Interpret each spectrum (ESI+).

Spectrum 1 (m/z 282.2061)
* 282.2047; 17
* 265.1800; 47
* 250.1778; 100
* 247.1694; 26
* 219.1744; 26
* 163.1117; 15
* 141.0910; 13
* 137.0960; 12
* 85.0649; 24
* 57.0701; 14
Tentative composition C16H28NO3+. Elutes at 1015 s.
Peak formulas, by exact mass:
  57.0701 = C4H9+
  85.0649 = C5H9O+ loss of C11H19NO2
  137.0960 = C9H13O+ loss of C7H15NO2
  141.0910 = C8H13O2+ loss of C8H15NO
  163.1117 = C11H15O+ loss of C5H13NO2
  219.1744 = C15H23O+ loss of CH5NO2
  247.1694 = C16H23O2+ loss of H2O + NH3
  265.1800 = C16H25O3+ loss of NH3
  282.2047 = precursor

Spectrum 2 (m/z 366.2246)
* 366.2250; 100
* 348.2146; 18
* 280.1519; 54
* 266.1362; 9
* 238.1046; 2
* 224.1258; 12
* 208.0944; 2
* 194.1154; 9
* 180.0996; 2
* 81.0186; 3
Ion C18H33NNaO5+, likely [M+Na]+ of C18H33NO5; structure open. Elutes at 1015 s.
Peak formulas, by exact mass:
  81.0186 = CH5O4+
  180.0996 = C8H15NNaO2+ loss of C10H18O3
  194.1154 = C9H17NNaO2+ loss of C9H16O3
  208.0944 = C9H15NNaO3+ loss of C9H18O2
  224.1258 = C10H19NNaO3+ loss of C8H14O2
  266.1362 = C12H21NNaO4+ loss of C6H12O
  280.1519 = C13H23NNaO4+ loss of C5H10O
  348.2146 = C18H31NNaO4+ loss of H2O
  366.2250 = precursor

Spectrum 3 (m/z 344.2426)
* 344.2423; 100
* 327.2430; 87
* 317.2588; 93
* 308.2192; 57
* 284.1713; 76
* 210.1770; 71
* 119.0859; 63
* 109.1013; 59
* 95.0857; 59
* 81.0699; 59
Ion formula C18H34NO5+; adduct and structure open. Another ion of the same compound would help confirm this. Elutes at 1018 s.

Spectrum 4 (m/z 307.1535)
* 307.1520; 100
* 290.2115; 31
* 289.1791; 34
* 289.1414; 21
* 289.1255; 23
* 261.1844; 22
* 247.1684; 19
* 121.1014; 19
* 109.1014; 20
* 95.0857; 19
Small ions: 121.1014 C9H13+, 109.1014 C8H13+, 95.0857 C7H11+. Elutes at 1023 s.

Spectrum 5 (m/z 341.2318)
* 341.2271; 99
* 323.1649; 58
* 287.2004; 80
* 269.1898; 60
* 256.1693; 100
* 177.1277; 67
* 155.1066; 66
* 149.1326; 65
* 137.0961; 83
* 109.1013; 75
Ion formula C19H33O5+; adduct and structure open. Elutes at 1025 s.
Peak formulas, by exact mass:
  109.1013 = C8H13+
  137.0961 = C9H13O+
  149.1326 = C11H17+ loss of C8H16O5
  155.1066 = C9H15O2+ loss of C10H18O3
  177.1277 = C12H17O+ loss of C7H16O4
  269.1898 = C19H25O+ loss of H8O4
  287.2004 = C19H27O2+ loss of 3 H2O

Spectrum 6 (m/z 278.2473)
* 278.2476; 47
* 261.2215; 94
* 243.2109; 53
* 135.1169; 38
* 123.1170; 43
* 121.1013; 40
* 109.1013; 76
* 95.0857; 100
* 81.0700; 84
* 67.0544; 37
Probably FA 18:3 amide, C18H31NO, as [M+H]+. Elutes at 1026 s.
Peak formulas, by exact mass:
  67.0544 = C5H7+
  81.0700 = C6H9+ loss of C12H23NO
  95.0857 = C7H11+ loss of C11H21NO
  109.1013 = C8H13+ loss of C10H19NO
  121.1013 = C9H13+ loss of C9H19NO
  123.1170 = C9H15+ loss of C9H17NO
  135.1169 = C10H15+ loss of C8H17NO
  243.2109 = C18H27+ loss of H2O + NH3
  261.2215 = C18H29O+ loss of NH3
  278.2476 = precursor

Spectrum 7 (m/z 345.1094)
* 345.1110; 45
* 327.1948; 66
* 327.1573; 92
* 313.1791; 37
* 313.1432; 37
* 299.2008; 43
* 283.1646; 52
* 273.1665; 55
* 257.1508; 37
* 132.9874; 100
Unknown. Elutes at 1027 s.

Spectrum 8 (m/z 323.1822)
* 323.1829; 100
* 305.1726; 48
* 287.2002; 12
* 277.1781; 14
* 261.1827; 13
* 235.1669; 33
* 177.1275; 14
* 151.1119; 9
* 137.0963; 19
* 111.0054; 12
Losses from the precursor: H2O to 305.1726, CH2O2 to 277.1781. Small ions: 151.1119 C10H15O+, 137.0963 C9H13O+. Elutes at 1028 s.

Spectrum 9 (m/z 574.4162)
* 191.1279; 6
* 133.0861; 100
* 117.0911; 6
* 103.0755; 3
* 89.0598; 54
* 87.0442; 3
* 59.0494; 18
Ion C27H60NO11+, likely [M+NH4]+ of C27H56O11; structure open. Likely class: Organooxygen compounds. Elutes at 1028 s.
Peak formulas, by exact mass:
  59.0494 = C3H7O+
  89.0598 = C4H9O2+
  117.0911 = C6H13O2+
  133.0861 = C6H13O3+
  191.1279 = C9H19O4+
Ranked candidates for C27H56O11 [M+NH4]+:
  CC(CO)OCC(C)OCC(C)OCC(C)OCC(C)OCC(C)OCC(C)OCCOCCOCCO (in silico): 0.14
  other: 0.86

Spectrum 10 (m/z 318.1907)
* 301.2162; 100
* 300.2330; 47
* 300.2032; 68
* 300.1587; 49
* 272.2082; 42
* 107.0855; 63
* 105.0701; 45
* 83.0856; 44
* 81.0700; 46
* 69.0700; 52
Tentative composition C15H28NO6+. Another ion of the same compound would help confirm this. Elutes at 1030 s.
Peak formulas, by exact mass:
  69.0700 = C5H9+
  81.0700 = C6H9+
  83.0856 = C6H11+
  105.0701 = C8H9+
  107.0855 = C8H11+
  300.1587 = C15H24O6+•

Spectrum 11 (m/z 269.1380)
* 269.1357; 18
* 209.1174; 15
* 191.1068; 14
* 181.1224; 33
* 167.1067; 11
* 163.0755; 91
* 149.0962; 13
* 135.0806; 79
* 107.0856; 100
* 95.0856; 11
Tentative composition C14H21O5+. A better scan would help confirm this. Elutes at 1030 s.
Peak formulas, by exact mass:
  95.0856 = C7H11+ loss of C7H10O5
  107.0856 = C8H11+ loss of C6H10O5
  135.0806 = C9H11O+ loss of C5H10O4
  149.0962 = C10H13O+ loss of C4H8O4
  163.0755 = C10H11O2+ loss of C4H10O3
  167.1067 = C10H15O2+ loss of C4H6O3
  181.1224 = C11H17O2+ loss of C3H4O3
  191.1068 = C12H15O2+ loss of C2H6O3
  209.1174 = C12H17O3+ loss of C2H4O2
  269.1357 = precursor

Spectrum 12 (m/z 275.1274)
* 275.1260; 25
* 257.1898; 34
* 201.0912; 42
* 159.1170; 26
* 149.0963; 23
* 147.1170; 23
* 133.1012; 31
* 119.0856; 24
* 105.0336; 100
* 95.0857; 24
Ion formula C16H19O4+; adduct and structure open. A better scan would help confirm this. Elutes at 1033 s.
Peak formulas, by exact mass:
  95.0857 = C7H11+ loss of C9H8O4
  105.0336 = C7H5O+ loss of C9H14O3
  119.0856 = C9H11+ loss of C7H8O4
  133.1012 = C10H13+ loss of C6H6O4
  147.1170 = C11H15+ loss of C5H4O4
  149.0963 = C10H13O+ loss of C6H6O3
  159.1170 = C12H15+ loss of C4H4O4
  201.0912 = C13H13O2+ loss of C3H6O2
  275.1260 = precursor

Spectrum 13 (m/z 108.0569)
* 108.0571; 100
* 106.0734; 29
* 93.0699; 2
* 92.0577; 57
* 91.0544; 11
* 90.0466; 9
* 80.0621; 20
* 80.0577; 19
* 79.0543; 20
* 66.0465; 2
Losses from the precursor: H2O to 90.0466, CO to 80.0621. Small ions: 91.0544 C7H7+, 79.0543 C6H7+. Commonly read as 91.0544 (benzyl or tropylium), though other structures fit. Elutes at 1033 s.

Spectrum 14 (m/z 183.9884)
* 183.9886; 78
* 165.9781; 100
Ion C7H6NOS2+, likely [M+H]+ of C7H5NOS2; structure open. A better scan would help confirm this. Elutes at 1033 s.
Peak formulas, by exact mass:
  165.9781 = C7H4NS2+ loss of H2O
  183.9886 = precursor

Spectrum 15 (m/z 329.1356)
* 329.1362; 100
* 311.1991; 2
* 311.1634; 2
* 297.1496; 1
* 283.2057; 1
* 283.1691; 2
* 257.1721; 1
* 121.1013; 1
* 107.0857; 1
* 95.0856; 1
Tentative composition C17H22NaO5+. Another ion of the same compound would help confirm this. Elutes at 1034 s.

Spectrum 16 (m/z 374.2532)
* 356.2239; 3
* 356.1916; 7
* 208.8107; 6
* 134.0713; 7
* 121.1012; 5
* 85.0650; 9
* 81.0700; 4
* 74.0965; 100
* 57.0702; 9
Tentative formulas, best first: C19H36NO6+, score 0.44. Small ions: 134.0713 C7H8N3+, 85.0650 C5H9O+, 74.0965 C4H12N+, 57.0702 C4H9+. Elutes at 1035 s.

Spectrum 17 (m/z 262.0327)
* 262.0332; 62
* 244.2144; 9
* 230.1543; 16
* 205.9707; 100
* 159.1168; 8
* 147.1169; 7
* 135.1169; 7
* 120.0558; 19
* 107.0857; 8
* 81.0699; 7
Ion C11H13NNaOS2+, likely [M+Na]+ of C11H13NOS2; structure open. Another ion of the same compound would help confirm this. Elutes at 1036 s.
Peak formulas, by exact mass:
  81.0699 = C6H9+ loss of C5H4NNaOS2
  107.0857 = C8H11+ loss of C3H2NNaOS2
  205.9707 = C7H5NNaOS2+ loss of C4H8
  262.0332 = precursor

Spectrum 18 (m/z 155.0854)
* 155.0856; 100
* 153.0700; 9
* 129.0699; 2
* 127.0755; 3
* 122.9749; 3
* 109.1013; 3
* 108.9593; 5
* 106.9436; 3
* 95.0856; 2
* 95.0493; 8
Ion formula C12H11+; adduct and structure open. Possibly formed in the source. Elutes at 1037 s.

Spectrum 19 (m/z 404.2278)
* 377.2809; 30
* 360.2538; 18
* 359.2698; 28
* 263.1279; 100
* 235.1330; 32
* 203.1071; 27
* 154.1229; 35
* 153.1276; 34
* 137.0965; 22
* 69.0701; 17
Small ions: 154.1229 C9H16NO+, 153.1276 C10H17O+, 137.0965 C9H13O+, 69.0701 C5H9+. Elutes at 1039 s.

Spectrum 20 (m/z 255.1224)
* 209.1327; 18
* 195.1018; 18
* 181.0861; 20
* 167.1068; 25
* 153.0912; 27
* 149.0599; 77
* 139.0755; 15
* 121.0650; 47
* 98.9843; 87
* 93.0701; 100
Ion C13H19O5+, likely [M+H]+ of C13H18O5; structure open. A better scan would help confirm this. Elutes at 1045 s.
Peak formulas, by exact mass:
  93.0701 = C7H9+ loss of C6H10O5
  121.0650 = C8H9O+ loss of C5H10O4
  139.0755 = C8H11O2+ loss of C5H8O3
  149.0599 = C9H9O2+ loss of C4H10O3
  153.0912 = C9H13O2+ loss of C4H6O3
  167.1068 = C10H15O2+ loss of C3H4O3
  181.0861 = C10H13O3+ loss of C3H6O2
  195.1018 = C11H15O3+ loss of C2H4O2

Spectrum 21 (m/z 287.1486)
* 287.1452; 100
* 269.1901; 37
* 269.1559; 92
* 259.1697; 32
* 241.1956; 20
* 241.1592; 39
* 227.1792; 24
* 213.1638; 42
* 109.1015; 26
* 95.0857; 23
Tentative composition C14H23O6+. Another ion of the same compound would help confirm this. Elutes at 1045 s.

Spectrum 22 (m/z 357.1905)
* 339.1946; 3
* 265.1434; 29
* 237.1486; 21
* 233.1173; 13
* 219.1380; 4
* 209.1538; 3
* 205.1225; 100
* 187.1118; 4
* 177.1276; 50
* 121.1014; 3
Ion C18H29O7+, likely [M+H]+ of C18H28O7; structure open. Elutes at 1045 s.
Peak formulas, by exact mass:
  177.1276 = C12H17O+ loss of C6H12O6
  205.1225 = C13H17O2+ loss of C5H12O5
  237.1486 = C14H21O3+ loss of C4H8O4
  265.1434 = C15H21O4+ loss of C3H8O3

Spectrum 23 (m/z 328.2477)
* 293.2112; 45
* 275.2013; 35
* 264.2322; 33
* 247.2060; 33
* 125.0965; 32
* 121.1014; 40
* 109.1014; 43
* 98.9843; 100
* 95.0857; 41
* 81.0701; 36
Tentative composition C18H34NO4+. Elutes at 1048 s.
Peak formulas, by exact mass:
  81.0701 = C6H9+
  95.0857 = C7H11+
  109.1014 = C8H13+
  121.1014 = C9H13+
  125.0965 = C8H13O+
  247.2060 = C17H27O+ loss of CH7NO3
  264.2322 = C17H30NO+ loss of CH2O2 + H2O
  275.2013 = C18H27O2+ loss of 2 H2O + NH3
  293.2112 = C18H29O3+ loss of H2O + NH3

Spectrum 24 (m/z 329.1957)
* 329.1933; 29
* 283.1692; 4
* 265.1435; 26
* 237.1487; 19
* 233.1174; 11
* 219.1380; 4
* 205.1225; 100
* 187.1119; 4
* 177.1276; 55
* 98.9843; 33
Tentative composition C17H29O6+. The call may need more than this one scan. Elutes at 1049 s.

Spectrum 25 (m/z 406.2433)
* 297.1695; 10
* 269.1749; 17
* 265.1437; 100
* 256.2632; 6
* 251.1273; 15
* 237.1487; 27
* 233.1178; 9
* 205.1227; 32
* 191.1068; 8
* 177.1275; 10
Ion C19H36NO8+, likely [M+NH4]+ of C19H32O8; structure open. Much of the strong signal is not assigned to this ion. Elutes at 1050 s.

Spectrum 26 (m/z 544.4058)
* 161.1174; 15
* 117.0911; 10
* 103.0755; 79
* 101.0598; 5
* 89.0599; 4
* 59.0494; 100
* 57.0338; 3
Ion C26H58NO10+, likely [M+NH4]+ of C26H54O10; structure open. Elutes at 1053 s.
Peak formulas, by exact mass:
  59.0494 = C3H7O+
  89.0599 = C4H9O2+
  101.0598 = C5H9O2+
  103.0755 = C5H11O2+
  117.0911 = C6H13O2+
  161.1174 = C8H17O3+
Ranked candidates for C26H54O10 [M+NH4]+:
  CC(O)COC(C)COC(C)COC(C)COC(C)COC(C)COC(C)COC(C)COCCO (in silico): 0.13
  CC(CO)OCC(C)OCC(C)OCC(C)OCC(C)OCC(C)OCC(C)OCC(C)OCCO (in silico): 0.07
  other: 0.80

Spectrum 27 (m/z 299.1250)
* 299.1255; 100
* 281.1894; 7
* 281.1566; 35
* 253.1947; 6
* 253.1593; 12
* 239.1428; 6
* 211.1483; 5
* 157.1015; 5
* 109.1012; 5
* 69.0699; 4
Ion formula C16H20NaO4+; adduct and structure open. Another ion of the same compound would help confirm this. Elutes at 1054 s.

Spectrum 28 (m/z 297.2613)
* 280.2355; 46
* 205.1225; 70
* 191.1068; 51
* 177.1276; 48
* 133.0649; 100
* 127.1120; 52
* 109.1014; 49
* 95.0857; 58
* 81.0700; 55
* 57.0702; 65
Losses from the precursor: NH3 to 280.2355. Small ions: 109.1014 C8H13+, 95.0857 C7H11+, 81.0700 C6H9+, 57.0702 C4H9+. Elutes at 1056 s.

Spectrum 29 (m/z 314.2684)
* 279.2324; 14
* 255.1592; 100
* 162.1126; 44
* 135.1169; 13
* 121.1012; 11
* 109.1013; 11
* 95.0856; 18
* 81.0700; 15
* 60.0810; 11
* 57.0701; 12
Ion formula C18H36NO3+; adduct and structure open. Elutes at 1057 s.
Peak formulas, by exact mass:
  57.0701 = C4H9+
  81.0700 = C6H9+
  95.0856 = C7H11+
  109.1013 = C8H13+
  121.1012 = C9H13+ loss of C9H23NO3
  135.1169 = C10H15+ loss of C8H21NO3
  162.1126 = C7H16NO3+ loss of C11H20
  279.2324 = C18H31O2+ loss of H2O + NH3

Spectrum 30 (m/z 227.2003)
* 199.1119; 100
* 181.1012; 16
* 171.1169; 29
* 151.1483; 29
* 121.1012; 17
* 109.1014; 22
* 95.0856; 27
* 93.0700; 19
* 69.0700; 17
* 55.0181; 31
Ion formula C14H27O2+; adduct and structure open. A better scan would help confirm this. Elutes at 1058 s.

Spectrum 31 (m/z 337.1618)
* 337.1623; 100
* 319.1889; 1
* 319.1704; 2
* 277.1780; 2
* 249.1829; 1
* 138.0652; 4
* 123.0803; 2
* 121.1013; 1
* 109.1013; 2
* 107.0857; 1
Tentative composition C16H26NaO6+. Another ion of the same compound would help confirm this. Elutes at 1061 s.
Peak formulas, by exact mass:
  107.0857 = C8H11+
  109.1013 = C8H13+
  121.1013 = C9H13+
  123.0803 = C8H11O+
  249.1829 = C14H26NaO2+ loss of C2O4
  337.1623 = precursor

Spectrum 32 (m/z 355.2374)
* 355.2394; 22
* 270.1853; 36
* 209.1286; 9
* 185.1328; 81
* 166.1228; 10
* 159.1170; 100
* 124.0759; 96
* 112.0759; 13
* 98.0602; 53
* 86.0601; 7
Tentative composition C22H31N2O2+. A better scan would help confirm this. Elutes at 1062 s.
Peak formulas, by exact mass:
  86.0601 = C4H8NO+
  98.0602 = C5H8NO+
  112.0759 = C6H10NO+
  124.0759 = C7H10NO+
  159.1170 = C12H15+ loss of C10H16N2O2
  166.1228 = C10H16NO+ loss of C12H15NO
  185.1328 = C14H17+ loss of C8H14N2O2
  209.1286 = C11H17N2O2+ loss of C11H14
  270.1853 = C18H24NO+ loss of C4H7NO
  355.2394 = precursor

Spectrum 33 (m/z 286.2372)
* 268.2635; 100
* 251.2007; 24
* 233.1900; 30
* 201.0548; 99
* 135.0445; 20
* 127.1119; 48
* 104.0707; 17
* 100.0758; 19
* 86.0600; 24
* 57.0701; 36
Ion formula C16H32NO3+; adduct and structure open. Another ion of the same compound would help confirm this. Elutes at 1062 s.
Peak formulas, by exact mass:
  57.0701 = C4H9+
  86.0600 = C4H8NO+
  100.0758 = C5H10NO+ loss of C11H22O2
  104.0707 = C4H10NO2+ loss of C12H22O
  127.1119 = C8H15O+ loss of C8H17NO2
  233.1900 = C16H25O+ loss of 2 H2O + NH3
  251.2007 = C16H27O2+ loss of H2O + NH3

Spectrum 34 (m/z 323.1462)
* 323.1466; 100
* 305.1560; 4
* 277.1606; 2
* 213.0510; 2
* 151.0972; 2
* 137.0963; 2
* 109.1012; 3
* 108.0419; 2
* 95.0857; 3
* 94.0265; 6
Tentative composition C15H24NaO6+. Elutes at 1062 s.
Peak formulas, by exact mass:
  95.0857 = C7H11+
  109.1012 = C8H13+
  137.0963 = C9H13O+ loss of C6H11NaO5
  151.0972 = C6H15O4+ loss of C9H9NaO2
  323.1466 = precursor

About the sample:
Acquired on: Q Exactive HF
Preparation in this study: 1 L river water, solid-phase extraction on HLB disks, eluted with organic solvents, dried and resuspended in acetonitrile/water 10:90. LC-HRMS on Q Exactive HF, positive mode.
Method: LC-HRMS Q Exactive HF, positive mode
Extract: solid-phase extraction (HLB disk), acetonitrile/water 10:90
Setting: river, Luxembourg monitoring
Material: river surface water
Title: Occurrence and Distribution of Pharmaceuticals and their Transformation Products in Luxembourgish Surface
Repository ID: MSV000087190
